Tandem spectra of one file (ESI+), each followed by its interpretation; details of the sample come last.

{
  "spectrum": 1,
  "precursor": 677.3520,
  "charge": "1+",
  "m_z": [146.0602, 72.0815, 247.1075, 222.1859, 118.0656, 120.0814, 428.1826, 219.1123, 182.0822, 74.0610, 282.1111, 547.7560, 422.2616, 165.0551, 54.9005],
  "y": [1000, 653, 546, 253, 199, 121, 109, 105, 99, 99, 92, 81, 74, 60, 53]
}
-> Small ions: 120.0814 C8H10N+, 118.0656 C8H8N+, 74.0610 C3H8NO+, 72.0815 C4H10N+. Formula: undetermined. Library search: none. Elutes at 4.6 min.

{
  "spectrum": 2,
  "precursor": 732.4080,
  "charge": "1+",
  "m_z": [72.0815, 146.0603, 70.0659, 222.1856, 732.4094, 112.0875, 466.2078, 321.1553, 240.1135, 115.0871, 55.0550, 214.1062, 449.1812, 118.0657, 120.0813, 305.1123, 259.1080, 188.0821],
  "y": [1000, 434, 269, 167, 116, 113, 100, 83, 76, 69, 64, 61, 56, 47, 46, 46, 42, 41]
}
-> Small ions: 115.0871 C5H11N2O+, 112.0875 C5H10N3+, 72.0815 C4H10N+, 70.0659 C4H8N+, 55.0550 C4H7+. Often a marker: 70.0659 (proline immonium); isomers are possible. Formula: undetermined. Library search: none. Elutes at 4.2 min.

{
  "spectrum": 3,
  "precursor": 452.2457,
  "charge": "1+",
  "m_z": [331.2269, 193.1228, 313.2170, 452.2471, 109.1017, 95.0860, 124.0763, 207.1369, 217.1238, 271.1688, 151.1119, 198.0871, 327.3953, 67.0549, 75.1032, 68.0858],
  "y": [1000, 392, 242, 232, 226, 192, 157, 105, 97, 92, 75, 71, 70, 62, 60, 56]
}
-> Small ions: 124.0763 C7H10NO+, 109.1017 C8H13+, 95.0860 C7H11+, 67.0549 C5H7+. Tentative formulas, best first: C26H35N3O2P+, score 0.09. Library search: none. Elutes at 4.2 min.

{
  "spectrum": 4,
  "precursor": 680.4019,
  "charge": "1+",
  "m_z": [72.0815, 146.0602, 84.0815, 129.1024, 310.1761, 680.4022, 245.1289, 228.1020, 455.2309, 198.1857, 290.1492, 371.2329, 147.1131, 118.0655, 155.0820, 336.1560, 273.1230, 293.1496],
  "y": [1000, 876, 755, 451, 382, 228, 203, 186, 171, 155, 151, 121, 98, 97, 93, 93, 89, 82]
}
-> Small ions: 155.0820 C7H11N2O2+, 147.1131 C6H15N2O2+, 129.1024 C6H13N2O+, 118.0655 C8H8N+, 84.0815 C5H10N+, 72.0815 C4H10N+. Often a marker: 84.0815 (lysine or pipecolate immonium); isomers are possible. Formula: undetermined. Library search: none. Elutes at 4.1 min.

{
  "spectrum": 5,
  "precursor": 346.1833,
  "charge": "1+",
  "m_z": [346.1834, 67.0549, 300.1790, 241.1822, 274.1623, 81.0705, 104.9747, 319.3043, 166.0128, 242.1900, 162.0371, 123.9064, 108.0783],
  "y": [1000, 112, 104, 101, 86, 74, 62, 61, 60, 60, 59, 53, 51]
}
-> Ion formula probably C20H28NO2S+. This ion alone may not settle the call. Elutes at 4.1 min.

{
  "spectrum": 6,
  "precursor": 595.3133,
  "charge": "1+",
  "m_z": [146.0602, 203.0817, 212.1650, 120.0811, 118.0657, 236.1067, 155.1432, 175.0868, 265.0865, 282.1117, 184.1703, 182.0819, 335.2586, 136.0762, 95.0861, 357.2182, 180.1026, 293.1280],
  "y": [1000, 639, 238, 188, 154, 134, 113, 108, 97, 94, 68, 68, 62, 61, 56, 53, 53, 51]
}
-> Small ions: 136.0762 C8H10NO+, 120.0811 C8H10N+, 118.0657 C8H8N+, 95.0861 C7H11+. Often a marker: 120.0811 (phenylalanine immonium); isomers are possible. Formula: undetermined. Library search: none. Elutes at 4.7 min.

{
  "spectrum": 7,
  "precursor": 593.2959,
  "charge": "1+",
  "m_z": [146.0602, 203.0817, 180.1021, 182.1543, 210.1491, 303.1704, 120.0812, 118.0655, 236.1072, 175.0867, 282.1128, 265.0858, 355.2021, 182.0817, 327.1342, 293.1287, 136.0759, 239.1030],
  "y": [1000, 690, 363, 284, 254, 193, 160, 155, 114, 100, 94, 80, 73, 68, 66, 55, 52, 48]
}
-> Small ions: 136.0759 C8H10NO+, 120.0812 C8H10N+, 118.0655 C8H8N+. Often a marker: 120.0812 (phenylalanine immonium); isomers are possible. Formula: undetermined. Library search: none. Elutes at 4.5 min.

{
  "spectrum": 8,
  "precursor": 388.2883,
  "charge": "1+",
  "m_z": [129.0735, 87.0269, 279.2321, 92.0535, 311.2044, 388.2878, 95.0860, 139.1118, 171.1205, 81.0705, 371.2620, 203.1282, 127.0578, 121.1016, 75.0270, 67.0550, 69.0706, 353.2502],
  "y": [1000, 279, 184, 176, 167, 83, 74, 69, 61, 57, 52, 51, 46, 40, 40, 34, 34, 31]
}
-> Tentative formulas, best first: C21H42NO3S+, score 0.89. Top candidate: [M+H]+ of C21H41NO3S. If C21H42NO3S+: main product ions: 371.2620 C21H39O3S+, 311.2044 C18H31O2S+, 279.2321 C18H31O2+, 171.1205 C10H19S+, 139.1118 C9H15O+, 129.0735 C7H13S+, 127.0578 C7H11S+, 121.1016 C9H13+, 95.0860 C7H11+, 92.0535 C3H10NS+, 87.0269 C4H7S+, 81.0705 C6H9+. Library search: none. Elutes at 4.4 min.

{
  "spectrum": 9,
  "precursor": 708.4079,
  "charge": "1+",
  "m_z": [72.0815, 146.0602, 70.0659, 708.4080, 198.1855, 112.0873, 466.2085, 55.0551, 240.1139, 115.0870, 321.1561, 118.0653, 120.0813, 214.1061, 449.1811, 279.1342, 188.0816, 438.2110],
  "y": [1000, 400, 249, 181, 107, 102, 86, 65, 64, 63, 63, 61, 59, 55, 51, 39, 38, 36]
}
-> Small ions: 120.0813 C8H10N+, 118.0653 C8H8N+, 115.0870 C5H11N2O+, 112.0873 C5H10N3+, 72.0815 C4H10N+, 70.0659 C4H8N+, 55.0551 C4H7+. Often a marker: 70.0659 (proline immonium); isomers are possible. Formula: undetermined. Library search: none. Elutes at 4.2 min.

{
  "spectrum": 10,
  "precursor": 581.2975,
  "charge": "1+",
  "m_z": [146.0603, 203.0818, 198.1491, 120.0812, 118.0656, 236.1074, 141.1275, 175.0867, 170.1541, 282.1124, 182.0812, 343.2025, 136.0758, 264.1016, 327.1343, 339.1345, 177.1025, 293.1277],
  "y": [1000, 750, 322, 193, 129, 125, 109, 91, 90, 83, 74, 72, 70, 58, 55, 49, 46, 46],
  "label": ["C9H8NO+", "C11H11N2O2+", "C11H20NO2+", "C8H10N+", "C8H8N+", "C16H14NO+", "C9H17O+", "C10H11N2O+", "C10H20NO+", "", "C9H12NO3+", "C20H27N2O3+", "C8H10NO+", "", "C18H19N2O4+", "C19H19N2O4+", "C10H13N2O+", ""]
}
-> Ion formula probably C31H41N4O7+. Elutes at 4.5 min.

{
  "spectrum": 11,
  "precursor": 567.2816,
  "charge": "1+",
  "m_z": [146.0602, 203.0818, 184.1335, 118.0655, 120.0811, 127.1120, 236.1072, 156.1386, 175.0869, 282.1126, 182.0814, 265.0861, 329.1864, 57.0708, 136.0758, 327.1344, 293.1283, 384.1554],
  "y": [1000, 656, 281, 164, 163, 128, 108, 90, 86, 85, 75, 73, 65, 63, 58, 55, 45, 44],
  "label": ["C9H8NO+", "C11H11N2O2+", "C10H18NO2+", "C8H8N+", "C8H10N+", "C8H15O+", "C16H14NO+", "C9H18NO+", "C10H11N2O+", "C17H16NO3+", "C9H12NO3+", "C17H13O3+", "C19H25N2O3+", "C4H9+", "C8H10NO+", "C18H19N2O4+", "C18H17N2O2+", "C20H22N3O5+ (loss of C10H17NO2)"]
}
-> Ion formula probably C30H39N4O7+. Elutes at 4.2 min.

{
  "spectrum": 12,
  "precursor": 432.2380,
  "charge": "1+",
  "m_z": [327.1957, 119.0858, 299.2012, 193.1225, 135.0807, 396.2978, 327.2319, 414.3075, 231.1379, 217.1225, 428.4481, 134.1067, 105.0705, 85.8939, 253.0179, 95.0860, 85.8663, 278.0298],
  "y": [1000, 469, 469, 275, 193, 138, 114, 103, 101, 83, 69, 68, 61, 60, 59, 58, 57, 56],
  "label": ["C21H27O3+ (loss of C3H7NO3)", "C9H11+", "C20H27O2+ (loss of C4H7NO4)", "C12H17O2+", "C9H11O+", "", "C22H31O2+ (loss of C2H3NO4)", "", "C15H19O2+", "C14H17O2+", "", "", "C8H9+", "", "", "C7H11+", "", ""]
}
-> Ion formula probably C24H34NO6+. Elutes at 4.7 min.

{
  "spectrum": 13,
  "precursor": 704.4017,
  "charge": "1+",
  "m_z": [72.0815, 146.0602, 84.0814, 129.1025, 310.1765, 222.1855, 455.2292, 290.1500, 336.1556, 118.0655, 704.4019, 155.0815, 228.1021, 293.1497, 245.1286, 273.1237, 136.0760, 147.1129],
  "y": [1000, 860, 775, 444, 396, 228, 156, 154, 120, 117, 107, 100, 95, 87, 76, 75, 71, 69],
  "label": ["C4H10N+", "C9H8NO+", "C5H10N+", "C6H13N2O+", "C15H24N3O4+", "C14H24NO+", "C24H31N4O5+", "C15H20N3O3+", "C16H22N3O5+", "C8H8N+", "C39H54N5O7+ (precursor)", "C7H11N2O2+", "C14H14NO2+", "C15H21N2O4+", "C14H17N2O2+", "C15H17N2O3+", "C8H10NO+", "C6H15N2O2+"]
}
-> Ion formula probably C39H54N5O7+. Elutes at 4.2 min.

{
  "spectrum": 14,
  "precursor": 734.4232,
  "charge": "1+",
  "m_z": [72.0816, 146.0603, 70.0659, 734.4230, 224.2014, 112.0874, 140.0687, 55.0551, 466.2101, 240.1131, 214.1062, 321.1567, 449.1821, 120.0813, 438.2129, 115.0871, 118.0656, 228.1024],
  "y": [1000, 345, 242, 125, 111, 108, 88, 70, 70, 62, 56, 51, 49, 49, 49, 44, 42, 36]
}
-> Small ions: 112.0874 C5H10N3+, 72.0816 C4H10N+, 70.0659 C4H8N+. Often a marker: 70.0659 (proline immonium); isomers are possible. Formula: undetermined. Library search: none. Elutes at 4.4 min.

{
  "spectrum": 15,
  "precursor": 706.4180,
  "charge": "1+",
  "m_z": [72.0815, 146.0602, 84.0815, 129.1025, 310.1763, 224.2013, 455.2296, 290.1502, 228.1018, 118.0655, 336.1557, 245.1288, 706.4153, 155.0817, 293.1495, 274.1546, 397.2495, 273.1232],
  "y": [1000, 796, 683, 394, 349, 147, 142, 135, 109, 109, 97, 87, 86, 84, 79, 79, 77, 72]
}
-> Small ions: 129.1025 C6H13N2O+, 118.0655 C8H8N+, 84.0815 C5H10N+, 72.0815 C4H10N+. Often a marker: 84.0815 (lysine or pipecolate immonium); isomers are possible. Formula: undetermined. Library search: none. Elutes at 4.3 min.

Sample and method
Organism or sample type: Homo sapiens
Instrument: Q Exactive
This injection: method: C18 reverse phase, ESI positive, Q Exactive; treatment: anti-inflammatory diet; time: visit T2; extract: methanol-water (1:1); clinical group: rheumatoid arthritis; material: feces
Study: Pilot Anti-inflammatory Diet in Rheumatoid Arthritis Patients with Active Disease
